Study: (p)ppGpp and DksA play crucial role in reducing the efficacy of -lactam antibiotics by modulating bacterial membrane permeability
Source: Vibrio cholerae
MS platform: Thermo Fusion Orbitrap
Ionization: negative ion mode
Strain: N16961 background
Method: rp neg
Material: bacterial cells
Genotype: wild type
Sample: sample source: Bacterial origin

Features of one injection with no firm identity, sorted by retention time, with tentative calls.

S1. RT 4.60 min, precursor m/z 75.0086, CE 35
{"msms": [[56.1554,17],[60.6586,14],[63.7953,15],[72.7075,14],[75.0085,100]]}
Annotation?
The ion is C2H3O3-. A better scan would help confirm this.

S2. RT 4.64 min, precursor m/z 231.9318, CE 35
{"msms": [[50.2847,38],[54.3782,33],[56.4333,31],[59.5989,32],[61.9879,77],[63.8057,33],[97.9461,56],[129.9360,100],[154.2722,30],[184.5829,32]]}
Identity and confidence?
Likely inorganic or metal-containing ion. A better scan would help confirm this. (p = 0.78)

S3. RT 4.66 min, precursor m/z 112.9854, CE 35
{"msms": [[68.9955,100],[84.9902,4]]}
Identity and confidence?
Likely Trifluoroacetic acid, O=C(O)C(F)(F)F (C2HF3O2, [M-H]-). (p = 0.81).
Chance of each structure for C2HF3O2 [M-H]-: 81% Trifluoroacetic acid, O=C(O)C(F)(F)F; 19% none of these
Peaks: m/z 68.9955 CF3- (CO2 lost); m/z 84.9902 CF3O- (CO lost)

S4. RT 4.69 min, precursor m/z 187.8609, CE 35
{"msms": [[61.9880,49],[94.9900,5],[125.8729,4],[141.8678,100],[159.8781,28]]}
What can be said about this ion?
Likely inorganic or metal-containing ion. (p = 0.80)

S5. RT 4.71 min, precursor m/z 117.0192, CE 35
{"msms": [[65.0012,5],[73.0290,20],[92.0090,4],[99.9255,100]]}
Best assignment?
Tentative composition C4H5O4-. A better scan would help confirm this. Some main peaks are unassigned, so the spectrum may be mixed. The spectrum may be mixed.

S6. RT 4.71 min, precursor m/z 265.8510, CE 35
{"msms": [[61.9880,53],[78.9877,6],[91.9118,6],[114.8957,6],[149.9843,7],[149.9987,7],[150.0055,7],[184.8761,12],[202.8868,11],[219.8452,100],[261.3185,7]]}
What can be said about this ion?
Likely inorganic or metal-containing ion. (p = 0.80)

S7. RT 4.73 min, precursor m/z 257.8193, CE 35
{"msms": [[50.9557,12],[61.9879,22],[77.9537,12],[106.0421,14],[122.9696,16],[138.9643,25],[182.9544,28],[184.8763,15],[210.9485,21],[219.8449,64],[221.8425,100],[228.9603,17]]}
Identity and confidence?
Likely inorganic or metal-containing ion. (p = 0.80)

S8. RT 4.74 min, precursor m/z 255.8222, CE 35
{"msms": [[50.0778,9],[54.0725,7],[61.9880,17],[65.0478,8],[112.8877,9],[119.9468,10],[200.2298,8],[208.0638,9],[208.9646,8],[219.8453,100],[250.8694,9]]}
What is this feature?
Likely inorganic or metal-containing ion. A better scan would help confirm this. (p = 0.78)

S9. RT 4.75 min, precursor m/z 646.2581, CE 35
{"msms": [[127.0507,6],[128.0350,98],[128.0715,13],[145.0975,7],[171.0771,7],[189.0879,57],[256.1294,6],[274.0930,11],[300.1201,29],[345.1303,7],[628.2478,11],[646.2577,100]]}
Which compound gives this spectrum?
[M-H]- of C26H41N5O14; a weak lead is CC(=O)NC1C2OCC(O2)C(O)C1OC(C)C(=O)NC(C)C(=O)NC(CCC(=O)NC(CCCC(N)C(=O)O)C(=O)O)C(=O)O or something close to it. (p = 0.53).
Chance of each structure for C26H41N5O14 [M-H]-: 53% CC(=O)NC1C2OCC(O2)C(O)C1OC(C)C(=O)NC(C)C(=O)NC(CCC(=O)NC(CCCC(N)C(=O)O)C(=O)O)C(=O)O; 9% CC(=O)NC1C2OCC(O2)C(O)C1OC(C)C(=O)NC(C)C(=O)NC(CCC(=O)O)C(=O)NC(CCCC(N)C(=O)O)C(=O)O; 38% none of these
Peaks: m/z 127.0507 C5H7N2O2-; m/z 128.0350 C5H6NO3-; m/z 128.0715 C6H10NO2-; m/z 145.0975 C6H13N2O2-; m/z 171.0771 C7H11N2O3-; m/z 189.0879 C7H13N2O4-; m/z 256.1294 C11H18N3O4-; m/z 274.0930 C11H16NO7-; m/z 300.1201 C12H18N3O6-; m/z 345.1303 C14H21N2O8-; m/z 628.2478 C26H38N5O13- (H2O lost); m/z 646.2577 C26H40N5O14- precursor

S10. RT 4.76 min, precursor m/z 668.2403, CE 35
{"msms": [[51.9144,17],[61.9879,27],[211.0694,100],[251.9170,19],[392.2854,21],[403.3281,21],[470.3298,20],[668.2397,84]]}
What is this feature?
Tentative composition C26H39N5NaO14-. This ion alone may not settle the call. (p = 0.88).
Peaks: m/z 211.0694 C7H12N2NaO4-; m/z 668.2397 C26H39N5NaO14- precursor

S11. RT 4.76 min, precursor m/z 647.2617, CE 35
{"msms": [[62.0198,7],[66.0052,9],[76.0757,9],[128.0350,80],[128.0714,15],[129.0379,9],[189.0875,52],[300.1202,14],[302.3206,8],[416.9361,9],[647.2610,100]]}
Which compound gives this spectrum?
Ion C26H40N5O14-, likely [M-H]- of C26H41N5O14; structure open. The selected precursor is its M+1 isotope peak. (p = 0.84)

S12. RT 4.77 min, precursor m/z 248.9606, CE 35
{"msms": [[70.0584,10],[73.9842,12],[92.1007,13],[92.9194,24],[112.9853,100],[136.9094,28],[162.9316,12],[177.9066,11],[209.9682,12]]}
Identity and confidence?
Likely inorganic or metal-containing ion. A better scan would help confirm this. (p = 0.78)

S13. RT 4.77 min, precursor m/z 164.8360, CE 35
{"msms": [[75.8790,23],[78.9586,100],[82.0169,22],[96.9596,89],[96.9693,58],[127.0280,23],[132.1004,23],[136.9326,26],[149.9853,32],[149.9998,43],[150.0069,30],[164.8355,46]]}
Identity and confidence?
Likely inorganic or metal-containing ion. (p = 0.80)

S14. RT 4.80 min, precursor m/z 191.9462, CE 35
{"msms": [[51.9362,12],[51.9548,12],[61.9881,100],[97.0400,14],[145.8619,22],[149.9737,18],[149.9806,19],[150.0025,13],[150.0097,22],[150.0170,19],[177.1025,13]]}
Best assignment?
Likely inorganic or metal-containing ion. A better scan would help confirm this. (p = 0.78)

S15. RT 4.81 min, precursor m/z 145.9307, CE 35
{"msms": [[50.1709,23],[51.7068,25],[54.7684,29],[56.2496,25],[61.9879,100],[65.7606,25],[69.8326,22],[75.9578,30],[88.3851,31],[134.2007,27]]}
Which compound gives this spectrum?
Likely inorganic or metal-containing ion. A better scan would help confirm this. (p = 0.78)
